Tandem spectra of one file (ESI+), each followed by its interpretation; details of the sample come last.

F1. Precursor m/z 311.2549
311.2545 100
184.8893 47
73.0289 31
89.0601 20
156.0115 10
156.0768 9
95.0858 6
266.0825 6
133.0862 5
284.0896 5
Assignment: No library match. No confident formula. Small ions: 95.0858 C7H11+, 89.0601 C4H9O2+, 73.0289 C3H5O2+. tR 309 s.

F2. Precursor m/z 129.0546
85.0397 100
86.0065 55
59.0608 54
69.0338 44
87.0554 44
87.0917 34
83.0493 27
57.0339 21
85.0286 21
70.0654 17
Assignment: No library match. No confident formula. Precursor loses CH2O2 to 83.0493, C2H4O2 to 69.0338. Small ions: 87.0554 C3H7N2O+, 85.0397 C3H5N2O+, 85.0286 C4H5O2+, 59.0608 C2H7N2+, 57.0339 C3H5O+. tR 310 s.

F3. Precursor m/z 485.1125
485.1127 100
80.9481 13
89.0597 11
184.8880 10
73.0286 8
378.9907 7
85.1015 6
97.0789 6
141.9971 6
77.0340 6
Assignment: Ion formula probably C23H21F3N2NaO3S+. This ion alone may not settle the call. tR 310 s.

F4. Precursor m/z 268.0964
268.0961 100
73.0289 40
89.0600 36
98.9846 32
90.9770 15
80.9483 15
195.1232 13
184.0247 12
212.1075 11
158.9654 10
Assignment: Likely formula C16H13NO3 ([M+H]+, ion C16H14NO3+). tR 310 s.

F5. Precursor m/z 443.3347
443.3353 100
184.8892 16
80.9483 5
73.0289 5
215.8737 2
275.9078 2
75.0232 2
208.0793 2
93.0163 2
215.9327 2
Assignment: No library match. No confident formula. Small ions: 73.0289 C3H5O2+. tR 312 s.

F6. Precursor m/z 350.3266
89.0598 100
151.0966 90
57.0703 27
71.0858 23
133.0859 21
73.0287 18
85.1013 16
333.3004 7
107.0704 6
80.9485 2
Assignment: Tentatively 2-[2-(2-tridecoxyethoxy)ethoxy]ethanol, CCCCCCCCCCCCCOCCOCCOCCO or a related isomer (C19H40O4, [M+NH4]+). Class: Organooxygen compounds. tR 312 s.
Peaks: 57.0703: C4H9+ | 71.0858: C5H11+ | 73.0287: C3H5O2+ | 85.1013: C6H13+ | 107.0704: C4H11O3+ | 151.0966: C6H15O4+ | 333.3004: C19H41O4+
Ranked candidates for C19H40O4 [M+NH4]+: 2-[2-(2-tridecoxyethoxy)ethoxy]ethanol, CCCCCCCCCCCCCOCCOCCOCCO: 0.58 | 2-[2-[2-(11-methyldodecoxy)ethoxy]ethoxy]ethanol, CC(C)CCCCCCCCCCOCCOCCOCCO: 0.07 | something else: 0.35

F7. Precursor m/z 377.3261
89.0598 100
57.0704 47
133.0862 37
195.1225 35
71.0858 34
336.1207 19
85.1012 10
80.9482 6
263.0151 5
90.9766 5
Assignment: Likely formula C21H44O5 ([M+H]+, ion C21H45O5+). tR 313 s.
Peaks: 57.0704: C4H9+ | 71.0858: C5H11+ | 85.1012: C6H13+ | 195.1225: C8H19O5+
Ranked candidates for C21H44O5 [M+H]+: 2-[2-[2-(2-tridecoxyethoxy)ethoxy]ethoxy]ethanol, CCCCCCCCCCCCCOCCOCCOCCOCCO: 0.44 | something else: 0.56

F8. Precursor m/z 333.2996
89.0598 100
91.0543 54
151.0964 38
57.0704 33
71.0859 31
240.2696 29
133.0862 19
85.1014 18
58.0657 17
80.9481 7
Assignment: Tentatively 2-[2-(2-tridecoxyethoxy)ethoxy]ethanol, CCCCCCCCCCCCCOCCOCCOCCO or a related isomer (C19H40O4, [M+H]+). Class: Organooxygen compounds. tR 313 s.
Peaks: 57.0704: C4H9+ | 71.0859: C5H11+ | 85.1014: C6H13+ | 91.0543: C7H7+ | 151.0964: C6H15O4+
Ranked candidates for C19H40O4 [M+H]+: 2-[2-(2-tridecoxyethoxy)ethoxy]ethanol, CCCCCCCCCCCCCOCCOCCOCCO: 0.56 | 2-[2-[2-(11-methyldodecoxy)ethoxy]ethoxy]ethanol, CC(C)CCCCCCCCCCOCCOCCOCCO: 0.06 | something else: 0.38

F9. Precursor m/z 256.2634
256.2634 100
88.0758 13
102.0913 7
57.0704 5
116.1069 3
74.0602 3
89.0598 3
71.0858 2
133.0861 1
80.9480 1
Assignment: Likely Palmitamide, CCCCCCCCCCCCCCCC(N)=O or a close isomer (C16H33NO, [M+H]+). Class: Fatty Acyls. tR 314 s.
Peaks: 57.0704: C4H9+ | 71.0858: C5H11+ | 74.0602: C3H8NO+ | 88.0758: C4H10NO+ | 102.0913: C5H12NO+ | 116.1069: C6H14NO+ | 256.2634: precursor
Ranked candidates for C16H33NO [M+H]+: Palmitamide, CCCCCCCCCCCCCCCC(N)=O: 0.86 | something else: 0.14

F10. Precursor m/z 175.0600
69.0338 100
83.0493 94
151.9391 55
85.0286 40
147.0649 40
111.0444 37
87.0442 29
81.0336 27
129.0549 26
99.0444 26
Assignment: Likely formula C7H10O5 ([M+H]+, ion C7H11O5+). tR 316 s.
Peaks: 69.0338: C4H5O+ | 81.0336: C5H5O+ | 83.0493: C5H7O+ | 85.0286: C4H5O2+ | 87.0442: C4H7O2+ | 99.0444: C5H7O2+ | 111.0444: C6H7O2+ | 129.0549: C6H9O3+ | 147.0649: C6H11O4+
Ranked candidates: O=COC1COC2C(O)COC12 as [M+H]+: 0.41 | [2-(3,4-dihydroxyoxolan-2-yl)-2-hydroxyethyl] formate, O=COCC(O)C1OCC(O)C1O as [M+H-H2O]+: 0.06 | 3,5,10,11-tetraoxatricyclo[6.2.1.02,6]undecan-7-ol, OC1C2COC(O2)C2OCOC12 as [M+H]+: 0.06 | something else: 0.47

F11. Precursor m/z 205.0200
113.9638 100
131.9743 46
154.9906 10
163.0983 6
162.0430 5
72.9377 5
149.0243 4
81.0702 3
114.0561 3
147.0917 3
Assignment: Likely inorganic or metal-containing ion. tR 317 s.

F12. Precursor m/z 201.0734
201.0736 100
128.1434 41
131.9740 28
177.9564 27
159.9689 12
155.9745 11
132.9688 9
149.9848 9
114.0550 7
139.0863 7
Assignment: Likely inorganic or metal-containing ion. A better scan would help confirm this. tR 317 s.

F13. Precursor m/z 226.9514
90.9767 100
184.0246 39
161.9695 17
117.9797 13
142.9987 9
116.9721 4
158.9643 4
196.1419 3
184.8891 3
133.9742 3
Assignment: Likely inorganic or metal-containing ion. A better scan would help confirm this. tR 318 s.

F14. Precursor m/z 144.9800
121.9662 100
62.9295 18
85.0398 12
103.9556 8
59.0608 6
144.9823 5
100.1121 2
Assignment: Likely inorganic or metal-containing ion. A better scan would help confirm this. tR 320 s.

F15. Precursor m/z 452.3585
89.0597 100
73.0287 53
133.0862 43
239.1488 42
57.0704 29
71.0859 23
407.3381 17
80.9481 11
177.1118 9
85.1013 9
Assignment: Likely formula C23H46O7 ([M+NH4]+, ion C23H50NO7+). tR 320 s.
Peaks: 57.0704: C4H9+ | 71.0859: C5H11+ | 73.0287: C3H5O2+ | 85.1013: C6H13+ | 89.0597: C4H9O2+ | 133.0862: C6H13O3+ | 177.1118: C8H17O4+ | 239.1488: C10H23O6+ | 407.3381: C22H47O6+
Ranked candidates for C23H46O7 [M+NH4]+: CCCCCCCCCCCCOCCOCCOCCOCCOCCOC=O (in silico): 0.09 | C=CCCCCCCCCCOCCOCCOCCOCCOCCOCCO: 0.07 | something else: 0.84

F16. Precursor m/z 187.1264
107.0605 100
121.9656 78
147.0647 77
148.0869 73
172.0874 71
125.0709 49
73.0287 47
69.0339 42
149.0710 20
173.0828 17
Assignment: Ion formula probably C9H19N2S+. A better scan would help confirm this. Some main peaks are unassigned, so the spectrum may be mixed. tR 321 s.

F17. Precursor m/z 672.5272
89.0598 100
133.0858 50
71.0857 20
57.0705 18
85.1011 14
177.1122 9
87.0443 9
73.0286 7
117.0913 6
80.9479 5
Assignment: Tentatively CCCCCCCCCCCCCCOCCOCCOCCOCCOCCOCCOCCOCCOCCOCCO or a related isomer (C34H70O11, [M+NH4]+). Class: Organooxygen compounds. tR 322 s.
Peaks: 57.0705: C4H9+ | 71.0857: C5H11+ | 73.0286: C3H5O2+ | 85.1011: C6H13+ | 87.0443: C4H7O2+ | 89.0598: C4H9O2+ | 117.0913: C6H13O2+ | 133.0858: C6H13O3+ | 177.1122: C8H17O4+
Ranked candidates for C34H70O11 [M+NH4]+: CCCCCCCCCCCCCCOCCOCCOCCOCCOCCOCCOCCOCCOCCOCCO: 0.59 | something else: 0.41

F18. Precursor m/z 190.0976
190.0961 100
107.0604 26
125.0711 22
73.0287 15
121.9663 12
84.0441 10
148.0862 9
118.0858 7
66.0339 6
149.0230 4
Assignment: Likely formula C10H11N3O ([M+H]+, ion C10H12N3O+). tR 323 s.
Peaks: 66.0339: C4H4N+ | 84.0441: C4H6NO+ | 107.0604: C6H7N2+ | 125.0711: C6H9N2O+ | 148.0862: C8H10N3+ | 190.0961: precursor
Ranked candidates for C10H11N3O [M+H]+: Cc1cc(C)n2c(=O)cc(C)nc2n1 (in silico): 0.12 | something else: 0.88

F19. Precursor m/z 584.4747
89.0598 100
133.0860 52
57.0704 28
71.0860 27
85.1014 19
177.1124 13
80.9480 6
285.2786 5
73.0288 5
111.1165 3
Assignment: Tentatively CCCCCCCCCCCCCCOCCOCCOCCOCCOCCOCCOCCOCCO or a related isomer (C30H62O9, [M+NH4]+). Class: Organooxygen compounds. tR 323 s.
Peaks: 57.0704: C4H9+ | 71.0860: C5H11+ | 73.0288: C3H5O2+ | 85.1014: C6H13+ | 89.0598: C4H9O2+ | 133.0860: C6H13O3+ | 177.1124: C8H17O4+ | 285.2786: C18H37O2+
Ranked candidates for C30H62O9 [M+NH4]+: CCCCCCCCCCCCCCOCCOCCOCCOCCOCCOCCOCCOCCO: 0.59 | something else: 0.41

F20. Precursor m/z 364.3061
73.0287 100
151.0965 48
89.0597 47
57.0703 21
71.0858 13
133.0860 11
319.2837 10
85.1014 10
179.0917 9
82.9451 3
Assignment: Likely 2-[2-(2-dodecoxyethoxy)ethoxy]ethyl formate, CCCCCCCCCCCCOCCOCCOCCOC=O or a close isomer (C19H38O5, [M+NH4]+). Class: Carboxylic acids and derivatives. tR 324 s.
Peaks: 57.0703: C4H9+ | 71.0858: C5H11+ | 73.0287: C3H5O2+ | 85.1014: C6H13+ | 151.0965: C6H15O4+ | 179.0917: C7H15O5+ | 319.2837: C18H39O4+
Ranked candidates for C19H38O5 [M+NH4]+: 2-[2-(2-dodecoxyethoxy)ethoxy]ethyl formate, CCCCCCCCCCCCOCCOCCOCCOC=O: 0.72 | something else: 0.28

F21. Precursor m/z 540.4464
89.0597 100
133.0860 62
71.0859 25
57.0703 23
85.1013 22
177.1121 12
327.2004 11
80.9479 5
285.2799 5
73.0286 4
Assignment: Tentatively CCCCCCCCCCCCCCOCCOCCOCCOCCOCCOCCOCCO or a related isomer (C28H58O8, [M+NH4]+). tR 324 s.
Peaks: 57.0703: C4H9+ | 71.0859: C5H11+ | 73.0286: C3H5O2+ | 85.1013: C6H13+ | 285.2799: C18H37O2+ | 327.2004: C14H31O8+
Ranked candidates for C28H58O8 [M+NH4]+: CCCCCCCCCCCCCCOCCOCCOCCOCCOCCOCCOCCO: 0.61 | something else: 0.39

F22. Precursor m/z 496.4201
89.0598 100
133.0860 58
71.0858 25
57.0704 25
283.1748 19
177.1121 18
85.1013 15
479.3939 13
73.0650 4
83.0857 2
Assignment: Tentatively 3,6,9,12,15,18-Hexaoxadotriacontan-1-ol, CCCCCCCCCCCCCCOCCOCCOCCOCCOCCOCCO or a related isomer (C26H54O7, [M+NH4]+). tR 326 s.
Peaks: 57.0704: C4H9+ | 71.0858: C5H11+ | 73.0650: C4H9O+ | 85.1013: C6H13+ | 283.1748: C12H27O7+ | 479.3939: C26H55O7+
Ranked candidates for C26H54O7 [M+NH4]+: 3,6,9,12,15,18-Hexaoxadotriacontan-1-ol, CCCCCCCCCCCCCCOCCOCCOCCOCCOCCOCCO: 0.59 | something else: 0.41

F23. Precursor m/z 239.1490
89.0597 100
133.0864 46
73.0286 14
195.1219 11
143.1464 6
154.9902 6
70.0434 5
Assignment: [M+H]+ of C10H22O6, probably pentaethylene glycol, OCCOCCOCCOCCOCCO. tR 326 s.
Peaks: 73.0286: C3H5O2+ | 89.0597: C4H9O2+ | 133.0864: C6H13O3+ | 195.1219: C8H19O5+
Ranked candidates for C10H22O6 [M+H]+: pentaethylene glycol, OCCOCCOCCOCCOCCO: 0.86 | something else: 0.14

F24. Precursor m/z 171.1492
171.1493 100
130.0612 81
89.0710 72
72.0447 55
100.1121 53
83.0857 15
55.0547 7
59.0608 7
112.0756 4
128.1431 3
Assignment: Likely formula C9H18N2O ([M+H]+, ion C9H19N2O+). tR 327 s.
Peaks: 55.0547: C4H7+ | 59.0608: C2H7N2+ | 72.0447: C3H6NO+ | 83.0857: C6H11+ | 89.0710: C3H9N2O+ | 100.1121: C6H14N+ | 112.0756: C6H10NO+ | 171.1493: precursor

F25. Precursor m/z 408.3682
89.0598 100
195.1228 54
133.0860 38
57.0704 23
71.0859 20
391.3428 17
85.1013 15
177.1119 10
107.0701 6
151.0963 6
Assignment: Tentatively 2-[2-[2-(2-tetradecoxyethoxy)ethoxy]ethoxy]ethanol, CCCCCCCCCCCCCCOCCOCCOCCOCCO or a related isomer (C22H46O5, [M+NH4]+). Class: Organooxygen compounds. tR 327 s.
Peaks: 57.0704: C4H9+ | 71.0859: C5H11+ | 85.1013: C6H13+ | 107.0701: C4H11O3+ | 151.0963: C6H15O4+ | 195.1228: C8H19O5+ | 391.3428: C22H47O5+
Ranked candidates for C22H46O5 [M+NH4]+: 2-[2-[2-(2-tetradecoxyethoxy)ethoxy]ethoxy]ethanol, CCCCCCCCCCCCCCOCCOCCOCCOCCO: 0.69 | something else: 0.31

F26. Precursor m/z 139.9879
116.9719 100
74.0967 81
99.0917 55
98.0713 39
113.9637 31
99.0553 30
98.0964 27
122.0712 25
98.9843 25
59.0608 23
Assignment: Likely inorganic or metal-containing ion. A better scan would help confirm this. tR 327 s.

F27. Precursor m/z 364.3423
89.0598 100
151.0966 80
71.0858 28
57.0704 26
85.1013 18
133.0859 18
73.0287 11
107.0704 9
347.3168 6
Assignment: Likely 2-[2-(2-tetradecoxyethoxy)ethoxy]ethanol, CCCCCCCCCCCCCCOCCOCCOCCO or a close isomer (C20H42O4, [M+NH4]+). Class: Organooxygen compounds. tR 327 s.
Peaks: 57.0704: C4H9+ | 71.0858: C5H11+ | 73.0287: C3H5O2+ | 85.1013: C6H13+ | 107.0704: C4H11O3+ | 151.0966: C6H15O4+ | 347.3168: C20H43O4+
Ranked candidates for C20H42O4 [M+NH4]+: 2-[2-(2-tetradecoxyethoxy)ethoxy]ethanol, CCCCCCCCCCCCCCOCCOCCOCCO: 0.71 | something else: 0.29

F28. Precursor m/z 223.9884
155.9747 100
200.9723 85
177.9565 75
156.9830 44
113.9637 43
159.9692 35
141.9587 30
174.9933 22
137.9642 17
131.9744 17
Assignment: Likely inorganic or metal-containing ion. tR 328 s.

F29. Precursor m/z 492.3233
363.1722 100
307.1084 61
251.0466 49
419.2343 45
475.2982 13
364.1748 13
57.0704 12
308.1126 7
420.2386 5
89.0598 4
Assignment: [M+NH4]+ of C28H43O4P; best candidate, uncertain: bis(2,4-ditert-butylphenyl) hydrogen phosphate, CC(C)(C)c1ccc(OP(=O)(O)Oc2ccc(C(C)(C)C)cc2C(C)(C)C)c(C(C)(C)C)c1. Class: Organic phosphoric acids and derivatives. tR 329 s.
Peaks: 57.0704: C4H9+ | 251.0466: C12H12O4P+ | 307.1084: C16H20O4P+ | 363.1722: C20H28O4P+ | 419.2343: C24H36O4P+ | 475.2982: C28H44O4P+
Ranked candidates for C28H43O4P [M+NH4]+: bis(2,4-ditert-butylphenyl) hydrogen phosphate, CC(C)(C)c1ccc(OP(=O)(O)Oc2ccc(C(C)(C)C)cc2C(C)(C)C)c(C(C)(C)C)c1: 0.64 | bis(2,6-ditert-butylphenyl) hydrogen phosphate, CC(C)(C)c1cccc(C(C)(C)C)c1OP(=O)(O)Oc1c(C(C)(C)C)cccc1C(C)(C)C: 0.04 | bis(3,5-ditert-butylphenyl) hydrogen phosphate, CC(C)(C)c1cc(OP(=O)(O)Oc2cc(C(C)(C)C)cc(C(C)(C)C)c2)cc(C(C)(C)C)c1: 0.03 | something else: 0.29

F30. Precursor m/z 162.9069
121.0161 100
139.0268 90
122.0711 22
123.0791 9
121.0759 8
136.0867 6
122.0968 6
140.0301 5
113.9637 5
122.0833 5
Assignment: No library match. No confident formula. tR 331 s.

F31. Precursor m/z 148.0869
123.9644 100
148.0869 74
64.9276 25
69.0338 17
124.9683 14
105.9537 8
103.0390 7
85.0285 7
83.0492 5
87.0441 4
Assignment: Ion formula probably C8H10N3+. A better scan would help confirm this. Some main peaks are unassigned, so the spectrum may be mixed. tR 331 s.

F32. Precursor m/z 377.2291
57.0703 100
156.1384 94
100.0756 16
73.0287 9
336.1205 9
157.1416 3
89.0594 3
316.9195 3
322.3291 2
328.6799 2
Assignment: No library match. Candidate ion formulas, none certain: C17H33N2O7+ 0.18. Small ions: 73.0287 C3H5O2+, 57.0703 C4H9+. tR 332 s.

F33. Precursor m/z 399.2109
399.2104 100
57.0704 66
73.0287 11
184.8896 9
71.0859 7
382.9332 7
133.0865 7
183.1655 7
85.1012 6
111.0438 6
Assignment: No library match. No confident formula. Small ions: 133.0865 C6H13O3+, 85.1012 C6H13+, 73.0287 C3H5O2+, 71.0859 C5H11+, 57.0704 C4H9+. tR 333 s.

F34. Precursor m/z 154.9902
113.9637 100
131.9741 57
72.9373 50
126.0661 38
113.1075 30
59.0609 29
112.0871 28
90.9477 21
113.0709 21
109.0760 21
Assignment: Likely iron adduct ion: FeC4H7N2O+. tR 336 s.

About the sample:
Instrument: Q Exactive
Preparation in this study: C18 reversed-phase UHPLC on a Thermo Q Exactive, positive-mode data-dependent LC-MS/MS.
Run type: standard
Method: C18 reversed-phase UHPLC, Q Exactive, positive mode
Material: standard mix
Project: EMP 500 Metabolomics
Repository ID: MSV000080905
